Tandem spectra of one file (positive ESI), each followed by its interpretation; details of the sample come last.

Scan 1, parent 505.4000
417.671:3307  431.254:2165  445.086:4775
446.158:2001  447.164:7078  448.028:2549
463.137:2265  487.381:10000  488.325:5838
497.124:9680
Ion formula probably C30H53N2O4+. A better scan would help confirm this. Some main peaks are unassigned, so the spectrum may be mixed. It comes off at 31.9 min.

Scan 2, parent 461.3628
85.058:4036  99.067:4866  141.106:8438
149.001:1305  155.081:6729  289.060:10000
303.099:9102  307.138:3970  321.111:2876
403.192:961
Ion formula probably C29H49O4+. This ion alone may not settle the call. Some main peaks are unassigned, so the spectrum may be mixed. It comes off at 32.3 min.

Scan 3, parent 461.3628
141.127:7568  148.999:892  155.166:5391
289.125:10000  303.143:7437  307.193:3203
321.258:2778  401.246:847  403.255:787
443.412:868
Ion formula probably C29H49O4+. A better scan would help confirm this. Some main peaks are unassigned, so the spectrum may be mixed. It comes off at 32.6 min.

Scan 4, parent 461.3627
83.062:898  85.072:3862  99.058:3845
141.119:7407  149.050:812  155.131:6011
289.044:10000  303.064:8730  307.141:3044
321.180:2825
Ion formula probably C29H49O4+. This ion alone may not settle the call. Some main peaks are unassigned, so the spectrum may be mixed. It comes off at 33.9 min.

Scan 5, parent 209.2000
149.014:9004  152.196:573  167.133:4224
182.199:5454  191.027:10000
Ion formula probably C13H25N2+. A better scan would help confirm this. Some main peaks are unassigned, so the spectrum may be mixed. It comes off at 32.3 min.

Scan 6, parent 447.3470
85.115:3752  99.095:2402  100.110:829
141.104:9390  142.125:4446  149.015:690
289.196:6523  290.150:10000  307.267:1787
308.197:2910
Ion formula probably C28H47O4+. A better scan would help confirm this. Some main peaks are unassigned, so the spectrum may be mixed. It comes off at 32.6 min.

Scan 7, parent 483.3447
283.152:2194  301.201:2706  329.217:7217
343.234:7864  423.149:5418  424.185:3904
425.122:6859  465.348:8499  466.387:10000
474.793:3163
Ion formula probably C29H48NaO4+. This ion alone may not settle the call. It comes off at 33.2 min.

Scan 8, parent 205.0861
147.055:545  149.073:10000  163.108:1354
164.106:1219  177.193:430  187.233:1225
Ion formula probably C12H13O3+. A better scan would help confirm this. Some main peaks are unassigned, so the spectrum may be mixed. It comes off at 34.0 min.

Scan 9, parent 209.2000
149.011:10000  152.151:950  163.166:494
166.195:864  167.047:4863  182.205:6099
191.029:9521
Likely siloxane background ion. A better scan would help confirm this. It comes off at 32.7 min.

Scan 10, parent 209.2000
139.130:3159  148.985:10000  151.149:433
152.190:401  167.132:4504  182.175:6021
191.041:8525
Likely siloxane background ion. A better scan would help confirm this. It comes off at 33.9 min.

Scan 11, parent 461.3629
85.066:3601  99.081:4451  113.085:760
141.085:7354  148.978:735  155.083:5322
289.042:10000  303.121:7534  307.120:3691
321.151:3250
Ion formula probably C29H49O4+. A better scan would help confirm this. Some main peaks are unassigned, so the spectrum may be mixed. It comes off at 33.0 min.

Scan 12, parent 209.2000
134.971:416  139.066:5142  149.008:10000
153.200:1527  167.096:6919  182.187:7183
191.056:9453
Ion formula probably C13H25N2+. A better scan would help confirm this. Some main peaks are unassigned, so the spectrum may be mixed. It comes off at 33.6 min.

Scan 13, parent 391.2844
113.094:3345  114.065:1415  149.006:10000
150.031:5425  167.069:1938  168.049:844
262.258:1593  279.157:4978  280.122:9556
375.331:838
Ion formula probably C24H39O4+. A better scan would help confirm this. Some main peaks are unassigned, so the spectrum may be mixed. It comes off at 32.1 min.

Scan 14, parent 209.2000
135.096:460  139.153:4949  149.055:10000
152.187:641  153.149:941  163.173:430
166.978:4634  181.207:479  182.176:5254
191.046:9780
Ion formula probably C13H25N2+. A better scan would help confirm this. Some main peaks are unassigned, so the spectrum may be mixed. It comes off at 33.2 min.

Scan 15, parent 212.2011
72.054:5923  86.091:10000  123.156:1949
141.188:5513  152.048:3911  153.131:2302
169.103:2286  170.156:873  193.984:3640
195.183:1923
Ion formula probably C13H26NO+. Some main peaks are unassigned, so the spectrum may be mixed. It comes off at 34.1 min.

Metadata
Acquired on: LTQ Velos ETD
This injection: method: LC-MS/MS lipidomics, positive mode; run type: blank
Data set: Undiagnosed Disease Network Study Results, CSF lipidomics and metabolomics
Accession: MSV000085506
